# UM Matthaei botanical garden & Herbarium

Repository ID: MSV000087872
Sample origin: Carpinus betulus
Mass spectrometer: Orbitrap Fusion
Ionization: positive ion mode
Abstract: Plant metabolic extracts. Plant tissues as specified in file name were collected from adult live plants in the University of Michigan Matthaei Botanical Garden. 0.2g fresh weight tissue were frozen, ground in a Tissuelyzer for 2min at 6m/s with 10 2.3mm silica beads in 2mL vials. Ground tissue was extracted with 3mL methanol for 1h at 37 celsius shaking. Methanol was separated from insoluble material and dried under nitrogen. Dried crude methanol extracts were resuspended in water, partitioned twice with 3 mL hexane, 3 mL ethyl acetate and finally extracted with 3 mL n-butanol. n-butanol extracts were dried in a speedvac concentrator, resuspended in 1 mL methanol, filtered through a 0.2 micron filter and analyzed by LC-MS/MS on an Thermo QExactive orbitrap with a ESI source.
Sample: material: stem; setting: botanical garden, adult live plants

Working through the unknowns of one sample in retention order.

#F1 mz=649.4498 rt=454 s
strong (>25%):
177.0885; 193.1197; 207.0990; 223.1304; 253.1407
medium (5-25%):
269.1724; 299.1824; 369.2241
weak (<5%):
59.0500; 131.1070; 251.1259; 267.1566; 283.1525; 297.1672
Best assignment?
Tentative composition C32H66NaO11+. This ion alone may not settle the call. Estimated probability 0.62.
Assigned peaks: 131.1070 C7H15O2+; 269.1724 C13H26NaO4+; 299.1824 C14H28NaO5+

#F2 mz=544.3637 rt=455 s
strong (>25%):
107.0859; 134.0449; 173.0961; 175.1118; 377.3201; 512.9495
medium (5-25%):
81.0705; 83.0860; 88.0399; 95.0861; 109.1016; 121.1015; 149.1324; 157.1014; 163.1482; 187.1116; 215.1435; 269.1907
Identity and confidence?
C32H50NO6+; most likely C32H49NO6 as [M+H]+. No structure assigned. Estimated probability 0.88.
Assigned peaks: 81.0705 C6H9+; 83.0860 C6H11+; 88.0399 C3H6NO2+; 95.0861 C7H11+; 107.0859 C8H11+; 109.1016 C8H13+; 121.1015 C9H13+; 134.0449 C4H8NO4+; 149.1324 C11H17+; 157.1014 C12H13+; 163.1482 C12H19+; 173.0961 C12H13O+; 175.1118 C12H15O+; 187.1116 C13H15O+; 215.1435 C15H19O+; 269.1907 C19H25O+; 377.3201 C28H41+

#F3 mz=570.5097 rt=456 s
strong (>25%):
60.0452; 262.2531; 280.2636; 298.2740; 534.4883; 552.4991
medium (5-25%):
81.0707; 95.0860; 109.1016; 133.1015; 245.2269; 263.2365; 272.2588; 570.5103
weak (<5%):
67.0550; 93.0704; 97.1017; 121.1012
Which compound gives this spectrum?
C34H68NO5+; most likely C34H67NO5 as [M+H]+. No structure assigned. Estimated probability 1.00.
Assigned peaks: 60.0452 C2H6NO+; 67.0550 C5H7+; 81.0707 C6H9+; 93.0704 C7H9+; 95.0860 C7H11+; 97.1017 C7H13+; 109.1016 C8H13+; 133.1015 C10H13+; 245.2269 C18H29+; 262.2531 C18H32N+; 263.2365 C18H31O+; 272.2588 C16H34NO2+; 280.2636 C18H34NO+; 298.2740 C18H36NO2+; 534.4883 C34H64NO3+ (2 H2O lost); 552.4991 C34H66NO4+ (H2O lost); 570.5103 C34H68NO5+ (precursor)

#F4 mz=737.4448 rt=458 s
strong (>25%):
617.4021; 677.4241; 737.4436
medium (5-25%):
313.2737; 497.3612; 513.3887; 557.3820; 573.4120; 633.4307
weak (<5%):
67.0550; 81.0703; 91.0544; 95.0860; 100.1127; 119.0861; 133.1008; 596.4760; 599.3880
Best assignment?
C38H66NaO12+; most likely C38H66O12 as [M+Na]+. No structure assigned. Estimated probability 0.81.
Assigned peaks: 67.0550 C5H7+; 81.0703 C6H9+; 91.0544 C7H7+; 95.0860 C7H11+; 119.0861 C9H11+; 313.2737 C19H37O3+; 497.3612 C30H50NaO4+; 557.3820 C32H54NaO6+; 573.4120 C33H58NaO6+; 617.4021 C34H58NaO8+; 677.4241 C36H62NaO10+ (C2H4O2 lost); 737.4436 C38H66NaO12+ (precursor)

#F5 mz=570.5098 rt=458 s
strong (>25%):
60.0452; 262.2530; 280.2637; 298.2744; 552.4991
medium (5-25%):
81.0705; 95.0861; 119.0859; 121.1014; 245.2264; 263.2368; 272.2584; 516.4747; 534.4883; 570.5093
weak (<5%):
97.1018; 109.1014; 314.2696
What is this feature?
C34H68NO5+; most likely C34H67NO5 as [M+H]+. No structure assigned. Estimated probability 1.00.
Assigned peaks: 60.0452 C2H6NO+; 81.0705 C6H9+; 95.0861 C7H11+; 97.1018 C7H13+; 109.1014 C8H13+; 119.0859 C9H11+; 121.1014 C9H13+; 245.2264 C18H29+; 262.2530 C18H32N+; 263.2368 C18H31O+; 272.2584 C16H34NO2+; 280.2637 C18H34NO+; 298.2744 C18H36NO2+; 314.2696 C18H36NO3+; 534.4883 C34H64NO3+ (2 H2O lost); 552.4991 C34H66NO4+ (H2O lost); 570.5093 C34H68NO5+ (precursor)

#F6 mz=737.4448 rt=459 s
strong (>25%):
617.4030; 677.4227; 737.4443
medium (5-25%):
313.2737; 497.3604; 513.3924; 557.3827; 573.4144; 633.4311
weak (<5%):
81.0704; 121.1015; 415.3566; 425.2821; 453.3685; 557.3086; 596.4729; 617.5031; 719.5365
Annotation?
C38H66NaO12+; most likely C38H66O12 as [M+Na]+. No structure assigned. Estimated probability 0.81.
Assigned peaks: 81.0704 C6H9+; 121.1015 C9H13+; 313.2737 C19H37O3+; 453.3685 C29H50NaO2+; 497.3604 C30H50NaO4+; 557.3827 C32H54NaO6+; 633.4311 C35H62NaO8+; 677.4227 C36H62NaO10+ (C2H4O2 lost); 737.4443 C38H66NaO12+ (precursor)

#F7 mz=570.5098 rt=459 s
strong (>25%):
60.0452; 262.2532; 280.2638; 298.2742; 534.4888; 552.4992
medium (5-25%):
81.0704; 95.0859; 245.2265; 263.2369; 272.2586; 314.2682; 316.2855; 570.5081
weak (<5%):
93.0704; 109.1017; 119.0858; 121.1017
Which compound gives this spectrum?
C34H68NO5+; most likely C34H67NO5 as [M+H]+. No structure assigned. Estimated probability 1.00.
Assigned peaks: 60.0452 C2H6NO+; 81.0704 C6H9+; 93.0704 C7H9+; 95.0859 C7H11+; 109.1017 C8H13+; 119.0858 C9H11+; 121.1017 C9H13+; 245.2265 C18H29+; 262.2532 C18H32N+; 263.2369 C18H31O+; 272.2586 C16H34NO2+; 280.2638 C18H34NO+; 298.2742 C18H36NO2+; 314.2682 C18H36NO3+; 316.2855 C18H38NO3+; 534.4888 C34H64NO3+ (2 H2O lost); 552.4992 C34H66NO4+ (H2O lost); 570.5081 C34H68NO5+ (precursor)

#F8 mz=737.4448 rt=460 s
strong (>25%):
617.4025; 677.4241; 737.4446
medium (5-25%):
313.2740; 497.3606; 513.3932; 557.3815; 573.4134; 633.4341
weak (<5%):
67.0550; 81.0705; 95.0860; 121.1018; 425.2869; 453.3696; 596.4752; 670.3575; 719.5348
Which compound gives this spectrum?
C38H66NaO12+; most likely C38H66O12 as [M+Na]+. No structure assigned. Estimated probability 0.80.
Assigned peaks: 67.0550 C5H7+; 81.0705 C6H9+; 95.0860 C7H11+; 313.2740 C19H37O3+; 425.2869 C22H42NaO6+; 453.3696 C29H50NaO2+; 497.3606 C30H50NaO4+; 557.3815 C32H54NaO6+; 677.4241 C36H62NaO10+ (C2H4O2 lost); 737.4446 C38H66NaO12+ (precursor)

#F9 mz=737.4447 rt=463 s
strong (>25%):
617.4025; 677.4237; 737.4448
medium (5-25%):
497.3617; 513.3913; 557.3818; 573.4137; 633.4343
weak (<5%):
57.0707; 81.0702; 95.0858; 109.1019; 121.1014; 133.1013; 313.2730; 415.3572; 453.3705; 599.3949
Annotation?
C38H66NaO12+; most likely C38H66O12 as [M+Na]+. No structure assigned. Estimated probability 0.82.
Assigned peaks: 81.0702 C6H9+; 95.0858 C7H11+; 313.2730 C19H37O3+; 453.3705 C29H50NaO2+; 497.3617 C30H50NaO4+; 513.3913 C31H54NaO4+; 557.3818 C32H54NaO6+; 677.4237 C36H62NaO10+ (C2H4O2 lost); 737.4448 C38H66NaO12+ (precursor)

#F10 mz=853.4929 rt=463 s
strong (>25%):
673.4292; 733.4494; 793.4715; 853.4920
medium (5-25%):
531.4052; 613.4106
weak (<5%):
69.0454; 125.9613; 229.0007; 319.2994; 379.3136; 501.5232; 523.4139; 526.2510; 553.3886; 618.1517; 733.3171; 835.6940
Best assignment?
Precursor loses C2H4O2 to 793.4715, C6H12O6 to 673.4292. By mass alone: 69.0454 C3H5N2+.

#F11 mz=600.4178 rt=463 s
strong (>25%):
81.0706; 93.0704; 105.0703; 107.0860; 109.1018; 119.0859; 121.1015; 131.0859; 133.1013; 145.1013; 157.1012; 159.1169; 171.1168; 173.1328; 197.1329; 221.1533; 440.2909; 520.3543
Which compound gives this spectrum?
Tentative formulas, best first: C36H59NO4P+ (score 0.23, explains 100%). By mass alone: 173.1328 C13H17+, 171.1168 C13H15+, 159.1169 C12H15+, 157.1012 C12H13+, 145.1013 C11H13+, 133.1013 C10H13+, 131.0859 C10H11+, 121.1015 C9H13+, 119.0859 C9H11+, 109.1018 C8H13+, 107.0860 C8H11+, 105.0703 C8H9+, 93.0704 C7H9+, 81.0706 C6H9+.

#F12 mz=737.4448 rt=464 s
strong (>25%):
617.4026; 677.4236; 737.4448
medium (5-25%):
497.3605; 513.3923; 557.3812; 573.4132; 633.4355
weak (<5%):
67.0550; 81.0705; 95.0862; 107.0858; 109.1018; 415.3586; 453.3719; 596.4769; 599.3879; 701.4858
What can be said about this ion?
C38H66NaO12+; most likely C38H66O12 as [M+Na]+. No structure assigned. Estimated probability 0.82.
Assigned peaks: 95.0862 C7H11+; 109.1018 C8H13+; 497.3605 C30H50NaO4+; 557.3812 C32H54NaO6+; 677.4236 C36H62NaO10+ (C2H4O2 lost); 737.4448 C38H66NaO12+ (precursor)

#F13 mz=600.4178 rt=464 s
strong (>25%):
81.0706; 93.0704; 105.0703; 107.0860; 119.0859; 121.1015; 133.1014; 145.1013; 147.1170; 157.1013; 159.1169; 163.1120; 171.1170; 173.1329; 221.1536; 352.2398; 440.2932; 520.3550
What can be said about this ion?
Tentative formulas, best first: C36H59NO4P+ (score 0.23, explains 100%). By mass alone: 173.1329 C13H17+, 171.1170 C13H15+, 163.1120 C11H15O+, 159.1169 C12H15+, 157.1013 C12H13+, 147.1170 C11H15+, 145.1013 C11H13+, 133.1014 C10H13+, 121.1015 C9H13+, 119.0859 C9H11+, 107.0860 C8H11+, 105.0703 C8H9+, 93.0704 C7H9+, 81.0706 C6H9+.

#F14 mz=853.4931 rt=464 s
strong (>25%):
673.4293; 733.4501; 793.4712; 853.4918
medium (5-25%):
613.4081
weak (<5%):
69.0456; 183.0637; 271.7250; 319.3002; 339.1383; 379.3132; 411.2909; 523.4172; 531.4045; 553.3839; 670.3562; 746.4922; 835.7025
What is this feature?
Precursor loses C2H4O2 to 793.4712, C6H12O6 to 673.4293.

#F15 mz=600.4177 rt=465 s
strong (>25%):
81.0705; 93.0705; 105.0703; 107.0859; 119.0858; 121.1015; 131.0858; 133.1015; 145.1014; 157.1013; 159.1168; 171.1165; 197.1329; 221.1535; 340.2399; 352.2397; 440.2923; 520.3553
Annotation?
Tentative formulas, best first: C36H59NO4P+ (score 0.21, explains 100%). By mass alone: 171.1165 C13H15+, 159.1168 C12H15+, 157.1013 C12H13+, 145.1014 C11H13+, 133.1015 C10H13+, 131.0858 C10H11+, 121.1015 C9H13+, 119.0858 C9H11+, 107.0859 C8H11+, 105.0703 C8H9+, 93.0705 C7H9+, 81.0705 C6H9+.

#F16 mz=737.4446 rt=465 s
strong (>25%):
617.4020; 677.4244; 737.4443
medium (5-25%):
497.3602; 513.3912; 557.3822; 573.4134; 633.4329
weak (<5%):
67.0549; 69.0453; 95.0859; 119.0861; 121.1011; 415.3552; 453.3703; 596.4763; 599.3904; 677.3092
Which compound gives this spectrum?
C38H66NaO12+; most likely C38H66O12 as [M+Na]+. No structure assigned. Estimated probability 0.81.
Assigned peaks: 67.0549 C5H7+; 95.0859 C7H11+; 119.0861 C9H11+; 121.1011 C9H13+; 415.3552 C26H48NaO2+; 453.3703 C29H50NaO2+; 497.3602 C30H50NaO4+; 513.3912 C31H54NaO4+; 557.3822 C32H54NaO6+; 599.3904 C34H56NaO7+; 617.4020 C34H58NaO8+; 633.4329 C35H62NaO8+; 677.4244 C36H62NaO10+ (C2H4O2 lost); 737.4443 C38H66NaO12+ (precursor)

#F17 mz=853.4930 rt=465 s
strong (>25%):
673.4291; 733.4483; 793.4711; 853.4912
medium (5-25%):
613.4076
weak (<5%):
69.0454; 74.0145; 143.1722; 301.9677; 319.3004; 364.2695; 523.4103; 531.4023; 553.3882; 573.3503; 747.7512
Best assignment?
Precursor loses C2H4O2 to 793.4711, C6H12O6 to 673.4291. By mass alone: 69.0454 C3H5N2+.

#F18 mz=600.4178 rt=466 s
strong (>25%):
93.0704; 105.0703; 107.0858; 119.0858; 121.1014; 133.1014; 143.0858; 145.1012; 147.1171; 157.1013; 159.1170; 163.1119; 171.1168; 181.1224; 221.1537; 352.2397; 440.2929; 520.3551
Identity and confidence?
Tentative formulas, best first: C36H59NO4P+ (score 0.22, explains 100%). By mass alone: 171.1168 C13H15+, 163.1119 C11H15O+, 159.1170 C12H15+, 157.1013 C12H13+, 147.1171 C11H15+, 145.1012 C11H13+, 143.0858 C11H11+, 133.1014 C10H13+, 121.1014 C9H13+, 119.0858 C9H11+, 107.0858 C8H11+, 105.0703 C8H9+, 93.0704 C7H9+.

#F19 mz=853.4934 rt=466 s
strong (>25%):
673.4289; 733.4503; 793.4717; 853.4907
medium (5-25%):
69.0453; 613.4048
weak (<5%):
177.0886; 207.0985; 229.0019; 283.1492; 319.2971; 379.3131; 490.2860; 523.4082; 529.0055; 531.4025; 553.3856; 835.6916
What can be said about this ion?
Precursor loses C2H4O2 to 793.4717, C6H12O6 to 673.4289. By mass alone: 69.0453 C3H5N2+.

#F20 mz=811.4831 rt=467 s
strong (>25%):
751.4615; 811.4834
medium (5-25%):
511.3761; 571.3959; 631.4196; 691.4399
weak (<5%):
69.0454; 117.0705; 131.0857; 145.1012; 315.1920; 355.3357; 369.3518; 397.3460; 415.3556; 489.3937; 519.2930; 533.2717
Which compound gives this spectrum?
Precursor loses C2H4O2 to 751.4615, C6H12O6 to 631.4196. By mass alone: 145.1012 C11H13+, 131.0857 C10H11+, 117.0705 C9H9+, 69.0454 C3H5N2+.

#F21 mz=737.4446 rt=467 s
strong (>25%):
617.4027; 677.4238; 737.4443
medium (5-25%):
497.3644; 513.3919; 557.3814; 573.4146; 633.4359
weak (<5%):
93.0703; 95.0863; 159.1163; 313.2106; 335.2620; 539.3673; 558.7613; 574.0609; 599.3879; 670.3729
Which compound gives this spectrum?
C38H66NaO12+; most likely C38H66O12 as [M+Na]+. No structure assigned. Estimated probability 0.80.
Assigned peaks: 93.0703 C7H9+; 95.0863 C7H11+; 557.3814 C32H54NaO6+; 677.4238 C36H62NaO10+ (C2H4O2 lost); 737.4443 C38H66NaO12+ (precursor)

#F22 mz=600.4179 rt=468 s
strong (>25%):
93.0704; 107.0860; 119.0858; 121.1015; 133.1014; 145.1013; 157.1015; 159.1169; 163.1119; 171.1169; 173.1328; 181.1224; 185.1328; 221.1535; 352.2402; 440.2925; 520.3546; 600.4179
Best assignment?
Tentative formulas, best first: C36H59NO4P+ (score 0.23, explains 100%). By mass alone: 173.1328 C13H17+, 171.1169 C13H15+, 159.1169 C12H15+, 157.1015 C12H13+, 145.1013 C11H13+, 133.1014 C10H13+, 121.1015 C9H13+, 119.0858 C9H11+, 107.0860 C8H11+, 93.0704 C7H9+.

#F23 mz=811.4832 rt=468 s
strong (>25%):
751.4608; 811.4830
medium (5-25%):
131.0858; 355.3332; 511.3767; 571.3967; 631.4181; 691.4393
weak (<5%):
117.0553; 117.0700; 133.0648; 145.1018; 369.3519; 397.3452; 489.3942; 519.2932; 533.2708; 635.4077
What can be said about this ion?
Precursor loses C2H4O2 to 751.4608, C6H12O6 to 631.4181. By mass alone: 145.1018 C11H13+, 131.0858 C10H11+, 117.0700 C9H9+, 117.0553 C5H9O3+.

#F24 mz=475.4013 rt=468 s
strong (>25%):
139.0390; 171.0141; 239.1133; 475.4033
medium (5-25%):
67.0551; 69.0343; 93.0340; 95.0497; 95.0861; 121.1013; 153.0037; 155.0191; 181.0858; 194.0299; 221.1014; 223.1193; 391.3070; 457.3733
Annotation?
By mass alone: 139.0390 C7H7O3+, 121.1013 C9H13+, 95.0861 C7H11+, 95.0497 C6H7O+, 93.0340 C6H5O+, 69.0343 C4H5O+, 67.0551 C5H7+.

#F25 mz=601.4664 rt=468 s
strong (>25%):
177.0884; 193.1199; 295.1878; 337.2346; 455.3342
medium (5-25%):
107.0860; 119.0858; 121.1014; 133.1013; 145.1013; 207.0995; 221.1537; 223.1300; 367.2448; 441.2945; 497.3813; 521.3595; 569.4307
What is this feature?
By mass alone: 145.1013 C11H13+, 133.1013 C10H13+, 121.1014 C9H13+, 119.0858 C9H11+, 107.0860 C8H11+.
